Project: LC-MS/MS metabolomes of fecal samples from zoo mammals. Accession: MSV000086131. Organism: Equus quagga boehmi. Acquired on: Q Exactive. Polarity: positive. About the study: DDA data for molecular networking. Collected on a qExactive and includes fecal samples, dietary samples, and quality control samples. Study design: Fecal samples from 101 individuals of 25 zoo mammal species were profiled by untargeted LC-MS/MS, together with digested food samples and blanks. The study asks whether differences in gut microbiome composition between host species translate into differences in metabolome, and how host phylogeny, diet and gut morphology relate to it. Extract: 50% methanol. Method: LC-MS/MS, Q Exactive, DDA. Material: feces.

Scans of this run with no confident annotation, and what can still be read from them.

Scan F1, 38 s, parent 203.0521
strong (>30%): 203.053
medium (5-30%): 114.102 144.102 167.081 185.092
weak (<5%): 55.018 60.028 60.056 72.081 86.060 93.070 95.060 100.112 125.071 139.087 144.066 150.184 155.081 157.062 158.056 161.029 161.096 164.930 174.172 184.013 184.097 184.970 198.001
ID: Best ion formula, uncertain: C6H12NaO6+. This scan alone may not settle the call.

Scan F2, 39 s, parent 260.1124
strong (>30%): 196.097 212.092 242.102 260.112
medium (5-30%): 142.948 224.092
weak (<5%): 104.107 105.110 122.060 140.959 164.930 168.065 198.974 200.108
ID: Tentative formulas, best first: C11H18NO6+ (63% of fragment height). If right, neutral C11H17NO6, [M+H]+. Under C11H18NO6+: main product ions: 242.102 C11H16NO5+, 224.092 C11H14NO4+, 212.092 C10H14NO4+, 196.097 C10H14NO3+, 122.060 C7H8NO+, 104.107 C5H14NO+. Neutral losses: H2O to 242.102, 2 H2O to 224.092, CH2O2 + H2O to 196.097.

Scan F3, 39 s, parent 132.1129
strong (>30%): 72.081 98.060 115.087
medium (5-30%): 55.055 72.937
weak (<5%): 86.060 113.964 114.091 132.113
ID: Tentatively N-carbamoylputrescine, NCCCCNC(N)=O (C5H13N3O, [M+H]+).
Peak formulas, by exact mass: m/z 55.055 C4H7+ | m/z 72.081 C4H10N+ | m/z 86.060 C4H8NO+ | m/z 115.087 C5H11N2O+ | m/z 132.113 precursor
Candidates for C5H13N3O [M+H]+, with the chance of each: N-carbamoylputrescine, NCCCCNC(N)=O (0.68) | something else (0.32)

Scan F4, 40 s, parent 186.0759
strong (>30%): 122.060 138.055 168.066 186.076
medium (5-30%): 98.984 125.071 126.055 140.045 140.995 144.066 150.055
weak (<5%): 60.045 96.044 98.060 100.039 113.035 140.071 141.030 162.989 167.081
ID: Likely formula C8H11NO4 ([M+H]+, ion C8H12NO4+).
Peak formulas, by exact mass: m/z 98.060 C5H8NO+ | m/z 100.039 C4H6NO2+ | m/z 122.060 C7H8NO+ | m/z 126.055 C6H8NO2+ | m/z 138.055 C7H8NO2+ | m/z 140.071 C7H10NO2+ | m/z 144.066 C6H10NO3+ | m/z 150.055 C8H8NO2+ | m/z 168.066 C8H10NO3+ | m/z 186.076 precursor

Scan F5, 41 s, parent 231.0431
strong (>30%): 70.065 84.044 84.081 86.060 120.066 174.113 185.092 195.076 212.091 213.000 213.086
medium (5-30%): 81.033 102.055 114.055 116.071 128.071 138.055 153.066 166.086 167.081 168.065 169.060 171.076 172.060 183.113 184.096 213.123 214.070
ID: Small ions: 171.076 C7H11N2O3+, 169.060 C7H9N2O3+, 153.066 C7H9N2O2+, 138.055 C7H8NO2+, 128.071 C6H10NO2+, 116.071 C5H10NO2+, 114.055 C5H8NO2+, 102.055 C4H8NO2+, 86.060 C4H8NO+, 84.081 C5H10N+, 84.044 C4H6NO+, 81.033 C5H5O+, 70.065 C4H8N+.

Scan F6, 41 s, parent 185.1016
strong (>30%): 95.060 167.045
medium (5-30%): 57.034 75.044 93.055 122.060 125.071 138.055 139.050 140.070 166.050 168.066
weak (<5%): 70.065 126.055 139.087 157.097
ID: Best ion formula, uncertain: C6H17O6+. This ion alone may not settle the call. Much of the strong signal is not assigned to this ion.

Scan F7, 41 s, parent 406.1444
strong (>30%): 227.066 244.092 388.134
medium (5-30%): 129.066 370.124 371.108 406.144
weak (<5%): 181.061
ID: Best ion formula, uncertain: C15H24N3O10+.
Peak formulas, by exact mass: m/z 129.066 C5H9N2O2+ | m/z 181.061 C8H9N2O3+ | m/z 227.066 C9H11N2O5+ | m/z 244.092 C9H14N3O5+ | m/z 370.124 C15H20N3O8+ | m/z 371.108 C15H19N2O9+ | m/z 388.134 C15H22N3O9+ | m/z 406.144 precursor

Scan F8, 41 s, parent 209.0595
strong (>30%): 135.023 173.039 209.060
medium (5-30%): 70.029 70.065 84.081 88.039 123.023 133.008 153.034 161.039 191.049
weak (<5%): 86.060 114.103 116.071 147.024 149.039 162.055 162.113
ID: Neutral losses: 2 H2O to 173.039. Small ions: 88.039 C3H6NO2+, 86.060 C4H8NO+, 84.081 C5H10N+, 70.065 C4H8N+, 70.029 C3H4NO+.

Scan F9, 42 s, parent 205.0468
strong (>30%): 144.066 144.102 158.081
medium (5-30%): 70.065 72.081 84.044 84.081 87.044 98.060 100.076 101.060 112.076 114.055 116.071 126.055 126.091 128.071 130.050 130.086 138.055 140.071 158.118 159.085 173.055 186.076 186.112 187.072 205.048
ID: Small ions: 173.055 C6H9N2O4+, 138.055 C7H8NO2+, 130.050 C5H8NO3+, 126.055 C6H8NO2+, 116.071 C5H10NO2+, 114.055 C5H8NO2+, 101.060 C5H9O2+, 87.044 C4H7O2+, 84.044 C4H6NO+, 72.081 C4H10N+, 70.065 C4H8N+.

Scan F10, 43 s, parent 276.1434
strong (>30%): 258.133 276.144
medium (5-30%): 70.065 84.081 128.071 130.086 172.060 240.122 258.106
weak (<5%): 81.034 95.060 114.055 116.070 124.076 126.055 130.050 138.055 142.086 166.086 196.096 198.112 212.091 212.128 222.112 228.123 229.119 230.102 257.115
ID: Best ion formula, uncertain: C12H22NO6+.

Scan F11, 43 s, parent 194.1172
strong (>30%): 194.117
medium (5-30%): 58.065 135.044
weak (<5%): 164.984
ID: [M]+ of C11H16NO2; a weak lead is (4-carboxyphenyl)methyl-trimethylazanium, C[N+](C)(C)Cc1ccc(C(=O)O)cc1 or something close to it.
Peak formulas, by exact mass: m/z 58.065 C3H8N+ | m/z 135.044 C8H7O2+ | m/z 194.117 precursor
Candidates for C11H16NO2 [M]+, with the chance of each: (4-carboxyphenyl)methyl-trimethylazanium, C[N+](C)(C)Cc1ccc(C(=O)O)cc1 (0.50) | (3-carboxyphenyl)methyl-trimethylazanium, C[N+](C)(C)Cc1cccc(C(=O)O)c1 (0.06) | something else (0.44)

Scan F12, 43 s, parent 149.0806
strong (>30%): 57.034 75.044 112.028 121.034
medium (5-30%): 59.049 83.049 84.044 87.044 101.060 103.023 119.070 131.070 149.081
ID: Ion formula C6H13O4+; adduct and structure open.
Peak formulas, by exact mass: m/z 57.034 C3H5O+ | m/z 59.049 C3H7O+ | m/z 75.044 C3H7O2+ | m/z 83.049 C5H7O+ | m/z 87.044 C4H7O2+ | m/z 101.060 C5H9O2+ | m/z 119.070 C5H11O3+ | m/z 131.070 C6H11O3+ | m/z 149.081 precursor

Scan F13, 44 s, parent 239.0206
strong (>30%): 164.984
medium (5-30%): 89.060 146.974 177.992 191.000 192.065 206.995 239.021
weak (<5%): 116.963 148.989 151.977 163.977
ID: Probably not a sample metabolite as such: iron adduct ion, FeC6H15O6+.

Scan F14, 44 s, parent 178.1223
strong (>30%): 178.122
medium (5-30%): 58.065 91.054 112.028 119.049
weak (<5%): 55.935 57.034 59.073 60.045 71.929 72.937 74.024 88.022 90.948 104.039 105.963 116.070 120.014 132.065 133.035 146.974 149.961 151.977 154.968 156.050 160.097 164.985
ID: Likely formula C11H15NO ([M+H]+, ion C11H16NO+).
Peak formulas, by exact mass: m/z 57.034 C3H5O+ | m/z 58.065 C3H8N+ | m/z 60.045 C2H6NO+ | m/z 91.054 C7H7+ | m/z 119.049 C8H7O+ | m/z 178.122 precursor

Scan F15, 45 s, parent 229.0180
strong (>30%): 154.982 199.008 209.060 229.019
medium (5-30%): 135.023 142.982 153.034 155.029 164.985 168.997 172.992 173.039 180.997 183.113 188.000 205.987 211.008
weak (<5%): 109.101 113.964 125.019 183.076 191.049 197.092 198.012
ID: Neutral losses: H2O to 211.008, CH2O to 199.008.
